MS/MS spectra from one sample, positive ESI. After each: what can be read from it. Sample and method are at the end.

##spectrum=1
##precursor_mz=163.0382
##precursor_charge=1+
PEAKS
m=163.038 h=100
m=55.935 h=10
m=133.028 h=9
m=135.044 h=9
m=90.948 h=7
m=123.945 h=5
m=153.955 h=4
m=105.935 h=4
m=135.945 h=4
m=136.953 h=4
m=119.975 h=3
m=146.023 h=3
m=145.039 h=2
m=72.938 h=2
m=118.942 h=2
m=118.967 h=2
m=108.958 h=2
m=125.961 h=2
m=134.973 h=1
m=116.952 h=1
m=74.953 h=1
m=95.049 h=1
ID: Composition C9H7O3+; not identified further. Retention time: 8.0 min. CE 30.

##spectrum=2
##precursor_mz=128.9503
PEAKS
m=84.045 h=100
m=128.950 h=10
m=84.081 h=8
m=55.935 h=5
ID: Best ion formula, uncertain: C2H3Cl2O2+. This spectrum alone may not be enough to confirm it. Some main peaks are unassigned, so the spectrum may be mixed. Retention time: 8.0 min. CE 30.

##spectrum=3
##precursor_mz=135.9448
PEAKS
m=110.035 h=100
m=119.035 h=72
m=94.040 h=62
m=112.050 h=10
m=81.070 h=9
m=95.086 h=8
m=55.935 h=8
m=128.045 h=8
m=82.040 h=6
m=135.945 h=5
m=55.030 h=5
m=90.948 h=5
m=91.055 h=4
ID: Likely inorganic or metal-containing ion. This scan alone may not settle the call. The spectrum may be mixed. Retention time: 8.0 min. CE 30.

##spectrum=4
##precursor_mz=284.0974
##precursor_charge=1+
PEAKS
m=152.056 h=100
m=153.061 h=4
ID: [M+H]+ of C10H13N5O5; a weak lead is Guanosine, Nc1nc2c(ncn2C2OC(CO)C(O)C2O)c(=O)[nH]1 or something close to it. Likely class: Purine nucleosides. Retention time: 8.0 min. CE 30.
Peak formulas, by exact mass: 152.056: C5H6N5O+
Possible structures for C10H13N5O5 [M+H]+ (probability): Guanosine, Nc1nc2c(ncn2C2OC(CO)C(O)C2O)c(=O)[nH]1, p=0.12 | Nc1c2ncn(C3OC(CO)C(O)C3O)c2nc[n+]1[O-], p=0.05 | Crotonoside, Nc1nc(O)nc2c1ncn2C1OC(CO)C(O)C1O, p=0.03 | something else, p=0.80

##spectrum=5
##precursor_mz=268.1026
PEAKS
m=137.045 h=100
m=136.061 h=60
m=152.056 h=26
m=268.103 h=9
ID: Tentatively Adenosine, Nc1ncnc2c1ncn2C1OC(CO)C(O)C1O (C10H13N5O4, [M+H]+). Likely class: Purine nucleosides. Retention time: 8.0 min. CE 30.
Peak formulas, by exact mass: 136.061: C5H6N5+ | 137.045: C5H5N4O+ | 152.056: C5H6N5O+ | 268.103: precursor
Possible structures for C10H13N5O4 [M+H]+ (probability): Adenosine, Nc1ncnc2c1ncn2C1OC(CO)C(O)C1O, p=0.64 | 2'-Deoxyguanosine, N=c1nc(O)c2ncn(C3CC(O)C(CO)O3)c2[nH]1, p=0.03 | something else, p=0.33

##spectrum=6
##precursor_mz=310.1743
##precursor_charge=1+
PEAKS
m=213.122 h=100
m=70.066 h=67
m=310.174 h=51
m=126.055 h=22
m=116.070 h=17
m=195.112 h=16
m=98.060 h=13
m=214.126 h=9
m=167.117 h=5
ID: [M+H]+ of C15H23N3O4; probably Pro-Pro-Pro, O=C(O)C1CCCN1C(=O)C1CCCN1C(=O)C1CCCN1 or a near isomer. Likely class: Polypeptides. Retention time: 8.0 min. CE 30.
Peak formulas, by exact mass: 70.066: C4H8N+ | 98.060: C5H8NO+ | 116.070: C5H10NO2+ | 126.055: C6H8NO2+ | 167.117: C9H15N2O+ | 195.112: C10H15N2O2+ | 213.122: C10H17N2O3+ (loss of C5H7NO) | 310.174: precursor
Possible structures for C15H23N3O4 [M+H]+ (probability): Pro-Pro-Pro, O=C(O)C1CCCN1C(=O)C1CCCN1C(=O)C1CCCN1, p=0.79 | something else, p=0.21

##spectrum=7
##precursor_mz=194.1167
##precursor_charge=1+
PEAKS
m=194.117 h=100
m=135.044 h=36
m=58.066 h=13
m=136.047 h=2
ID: [M]+ of C11H16NO2; a weak lead is (4-carboxyphenyl)methyl-trimethylazanium, C[N+](C)(C)Cc1ccc(C(=O)O)cc1 or something close to it. Retention time: 8.0 min. CE 30.
Peak formulas, by exact mass: 58.066: C3H8N+ | 135.044: C8H7O2+ (loss of C3H9N) | 194.117: precursor
Possible structures for C11H16NO2 [M]+ (probability): (4-carboxyphenyl)methyl-trimethylazanium, C[N+](C)(C)Cc1ccc(C(=O)O)cc1, p=0.47 | (3-carboxyphenyl)methyl-trimethylazanium, C[N+](C)(C)Cc1cccc(C(=O)O)c1, p=0.06 | something else, p=0.47

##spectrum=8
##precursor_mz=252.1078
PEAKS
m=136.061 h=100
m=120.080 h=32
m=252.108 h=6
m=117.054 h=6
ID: Tentatively Deoxyadenosine, Nc1ncnc2c1ncn2C1CC(O)C(CO)O1 (C10H13N5O3, [M+H]+). Retention time: 8.0 min. CE 30.
Peak formulas, by exact mass: 117.054: C5H9O3+ | 120.080: C8H10N+ | 136.061: C5H6N5+ | 252.108: precursor
Possible structures for C10H13N5O3 [M+H]+ (probability): Deoxyadenosine, Nc1ncnc2c1ncn2C1CC(O)C(CO)O1, p=0.57 | 5'-deoxyadenosine, CC1OC(n2cnc3c(N)ncnc32)C(O)C1O, p=0.04 | cordycepin, Nc1ncnc2c1ncn2C1OC(CO)CC1O, p=0.04 | something else, p=0.35

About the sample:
Organism: Homo sapiens
Strain: RKO
Method: positive mode, HSS T3 reversed phase
Treatment: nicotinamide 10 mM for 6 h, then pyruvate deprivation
Time: 72 h pyruvate deprivation
Material: colorectal cancer cells
Run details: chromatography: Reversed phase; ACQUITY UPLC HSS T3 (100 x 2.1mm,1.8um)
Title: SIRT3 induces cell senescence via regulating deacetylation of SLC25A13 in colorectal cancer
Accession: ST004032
